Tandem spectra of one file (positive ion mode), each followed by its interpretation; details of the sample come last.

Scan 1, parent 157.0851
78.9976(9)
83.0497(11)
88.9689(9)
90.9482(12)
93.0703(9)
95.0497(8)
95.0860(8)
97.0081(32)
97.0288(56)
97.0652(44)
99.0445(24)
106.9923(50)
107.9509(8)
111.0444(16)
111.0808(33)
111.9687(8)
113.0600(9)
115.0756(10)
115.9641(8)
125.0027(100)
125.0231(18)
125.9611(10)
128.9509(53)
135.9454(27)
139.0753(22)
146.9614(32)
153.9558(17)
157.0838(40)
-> Ion formula probably C8H13O3+. A better scan would help confirm this. Some main peaks are unassigned, so the spectrum may be mixed. Eluted at 38 s.

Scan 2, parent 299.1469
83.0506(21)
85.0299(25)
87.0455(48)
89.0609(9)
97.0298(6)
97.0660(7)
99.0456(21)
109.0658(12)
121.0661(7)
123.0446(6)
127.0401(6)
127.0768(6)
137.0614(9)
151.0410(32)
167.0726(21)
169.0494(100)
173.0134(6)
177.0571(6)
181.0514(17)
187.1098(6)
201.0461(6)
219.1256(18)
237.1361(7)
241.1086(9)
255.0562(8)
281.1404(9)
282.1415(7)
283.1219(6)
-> No formula scored well. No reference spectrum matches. Eluted at 39 s.

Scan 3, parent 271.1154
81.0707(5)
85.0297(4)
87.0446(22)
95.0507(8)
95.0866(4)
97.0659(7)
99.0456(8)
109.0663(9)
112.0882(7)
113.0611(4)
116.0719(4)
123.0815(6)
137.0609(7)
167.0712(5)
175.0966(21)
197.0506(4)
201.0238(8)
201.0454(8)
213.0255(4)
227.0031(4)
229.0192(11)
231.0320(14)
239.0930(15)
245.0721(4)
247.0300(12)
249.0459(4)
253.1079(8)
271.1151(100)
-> By mass alone: 87.0446 C4H7O2+, 81.0707 C6H9+. No formula scored well. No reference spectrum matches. Eluted at 40 s.

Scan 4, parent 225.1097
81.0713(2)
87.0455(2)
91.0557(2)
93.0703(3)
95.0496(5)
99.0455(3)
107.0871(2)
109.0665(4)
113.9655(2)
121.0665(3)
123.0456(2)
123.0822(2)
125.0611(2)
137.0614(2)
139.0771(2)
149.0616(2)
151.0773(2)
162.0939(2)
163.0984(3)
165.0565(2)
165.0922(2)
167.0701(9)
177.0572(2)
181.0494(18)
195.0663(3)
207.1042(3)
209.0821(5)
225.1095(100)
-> Ion formula probably C10H18NaO4+. A better scan would help confirm this. Eluted at 41 s.

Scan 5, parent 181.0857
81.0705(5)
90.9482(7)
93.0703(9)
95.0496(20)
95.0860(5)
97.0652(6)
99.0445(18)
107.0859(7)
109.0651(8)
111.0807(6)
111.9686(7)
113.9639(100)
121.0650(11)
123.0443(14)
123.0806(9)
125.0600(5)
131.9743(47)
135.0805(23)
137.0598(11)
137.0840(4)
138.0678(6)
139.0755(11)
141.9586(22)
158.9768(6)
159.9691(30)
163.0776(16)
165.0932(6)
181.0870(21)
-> Ion formula probably C10H13O3+. Eluted at 41 s.

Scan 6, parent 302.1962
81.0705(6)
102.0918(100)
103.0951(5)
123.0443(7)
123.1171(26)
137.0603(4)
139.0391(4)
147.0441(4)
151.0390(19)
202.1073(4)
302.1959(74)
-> [M+H]+ of C15H27NO5, probably CC1(C)CC(OC(=O)CCC(=O)O)CC(C)(C)N1CCO. Confidence 0.71. Eluted at 42 s.
Peaks:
  m/z 302.1959 precursor
  m/z 202.1073 C9H16NO4+
  m/z 151.0390 C8H7O3+
  m/z 147.0441 C9H7O2+
  m/z 139.0391 C7H7O3+
  m/z 137.0603 C8H9O2+
  m/z 123.1171 C9H15+
  m/z 123.0443 C7H7O2+
  m/z 102.0918 C5H12NO+
  m/z 81.0705 C6H9+
Ranked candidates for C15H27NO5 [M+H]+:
  CC1(C)CC(OC(=O)CCC(=O)O)CC(C)(C)N1CCO 71%
  other 29%

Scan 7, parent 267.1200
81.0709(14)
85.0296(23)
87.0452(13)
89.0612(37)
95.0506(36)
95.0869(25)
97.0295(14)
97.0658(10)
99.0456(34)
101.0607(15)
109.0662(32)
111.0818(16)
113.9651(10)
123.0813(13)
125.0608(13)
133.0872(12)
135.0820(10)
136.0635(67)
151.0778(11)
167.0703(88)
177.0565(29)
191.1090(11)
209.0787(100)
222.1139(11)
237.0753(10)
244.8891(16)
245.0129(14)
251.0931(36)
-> No formula scored well. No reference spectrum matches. Eluted at 43 s.

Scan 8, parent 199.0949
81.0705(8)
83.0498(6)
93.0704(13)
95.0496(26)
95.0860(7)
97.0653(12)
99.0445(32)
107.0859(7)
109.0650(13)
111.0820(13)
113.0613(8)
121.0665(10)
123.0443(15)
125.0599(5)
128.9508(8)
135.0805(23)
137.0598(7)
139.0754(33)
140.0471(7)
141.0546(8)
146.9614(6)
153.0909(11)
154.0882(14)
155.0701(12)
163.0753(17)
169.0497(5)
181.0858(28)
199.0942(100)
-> Precursor loses H2O to 181.0858. By mass alone: 125.0599 C7H9O2+, 123.0443 C7H7O2+, 109.0650 C7H9O+, 107.0859 C8H11+. No formula scored well. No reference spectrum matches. Eluted at 43 s.

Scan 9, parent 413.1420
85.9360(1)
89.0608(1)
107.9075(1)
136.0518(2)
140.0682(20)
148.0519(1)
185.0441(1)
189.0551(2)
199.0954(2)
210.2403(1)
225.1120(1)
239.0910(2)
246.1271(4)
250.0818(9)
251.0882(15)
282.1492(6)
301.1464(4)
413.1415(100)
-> The ion is C17H26NaO10+. A better scan would help confirm this. Eluted at 44 s.

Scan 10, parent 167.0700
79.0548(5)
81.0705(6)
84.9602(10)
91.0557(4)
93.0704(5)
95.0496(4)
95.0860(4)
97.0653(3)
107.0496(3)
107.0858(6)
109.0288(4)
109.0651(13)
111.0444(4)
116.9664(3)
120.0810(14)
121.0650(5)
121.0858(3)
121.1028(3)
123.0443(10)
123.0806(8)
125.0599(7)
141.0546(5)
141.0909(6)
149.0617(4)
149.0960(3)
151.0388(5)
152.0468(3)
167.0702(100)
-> Precursor loses C2H2O to 125.0599, CH2O2 to 121.0650, C2H2O3 to 93.0704, C3H2O3 to 81.0705. By mass alone: 125.0599 C7H9O2+, 123.0443 C7H7O2+, 121.0650 C8H9O+, 111.0444 C6H7O2+, 109.0651 C7H9O+, 109.0288 C6H5O2+, 107.0858 C8H11+, 107.0496 C7H7O+, 97.0653 C6H9O+, 95.0860 C7H11+, 95.0496 C6H7O+, 93.0704 C7H9+, 81.0705 C6H9+, 79.0548 C6H7+. No formula scored well. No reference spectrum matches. Eluted at 45 s.

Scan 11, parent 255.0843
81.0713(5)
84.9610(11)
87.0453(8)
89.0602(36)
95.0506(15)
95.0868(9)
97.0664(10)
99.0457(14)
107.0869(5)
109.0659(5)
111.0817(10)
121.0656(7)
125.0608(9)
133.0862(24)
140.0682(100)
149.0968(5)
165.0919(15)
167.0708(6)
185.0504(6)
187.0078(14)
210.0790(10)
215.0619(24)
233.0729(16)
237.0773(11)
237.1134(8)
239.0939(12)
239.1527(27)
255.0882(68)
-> The ion is C10H16NaO6+. This ion alone may not settle the call. Eluted at 45 s.

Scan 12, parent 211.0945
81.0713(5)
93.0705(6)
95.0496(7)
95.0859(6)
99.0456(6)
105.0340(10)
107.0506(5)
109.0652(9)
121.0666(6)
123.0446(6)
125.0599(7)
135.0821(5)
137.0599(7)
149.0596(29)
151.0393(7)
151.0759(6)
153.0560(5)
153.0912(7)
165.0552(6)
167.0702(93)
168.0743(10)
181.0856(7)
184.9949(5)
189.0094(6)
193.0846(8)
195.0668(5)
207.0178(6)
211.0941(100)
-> Ion formula probably C9H16NaO4+. The call may need more than this one scan. Eluted at 46 s.

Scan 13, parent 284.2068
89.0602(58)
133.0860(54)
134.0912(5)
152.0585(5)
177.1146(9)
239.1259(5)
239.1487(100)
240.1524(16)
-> Ion formula probably C12H30NO6+. The call may need more than this one scan. Confidence 0.68. Eluted at 47 s.
Peaks:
  m/z 239.1487 C10H23O6+ (C2H7N lost)
  m/z 133.0860 C6H13O3+
  m/z 89.0602 C4H9O2+

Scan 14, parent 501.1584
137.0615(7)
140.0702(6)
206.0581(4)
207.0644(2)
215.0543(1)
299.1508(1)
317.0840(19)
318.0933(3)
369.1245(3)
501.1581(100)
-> Tentatively COc1cc(OC)c(OC2OC(COC3OCC(O)(CO)C3O)C(O)C(O)C2O)c(OC)c1 or a related isomer (C20H30O13, [M+Na]+). Likely class: Organooxygen compounds. Confidence 0.51. Eluted at 47 s.
Peaks:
  m/z 501.1581 precursor
  m/z 317.0840 C11H18NaO9+
  m/z 215.0543 C9H11O6+
  m/z 207.0644 C11H11O4+
  m/z 206.0581 C11H10O4+•

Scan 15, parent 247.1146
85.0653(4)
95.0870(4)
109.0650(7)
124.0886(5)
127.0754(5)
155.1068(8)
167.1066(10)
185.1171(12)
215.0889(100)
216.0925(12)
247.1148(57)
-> Precursor loses CH4O to 215.0889. By mass alone: 109.0650 C7H9O+. Ranked ion formulas (unconfirmed): C15H19OS+ (34% of fragment height). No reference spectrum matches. Eluted at 47 s.

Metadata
Study organism: Homo sapiens
Mass spectrometer: Q Exactive
Preparation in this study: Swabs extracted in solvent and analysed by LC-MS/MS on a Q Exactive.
Area: passenger
Material: car surface swab
Project: MS Group 3 through 3
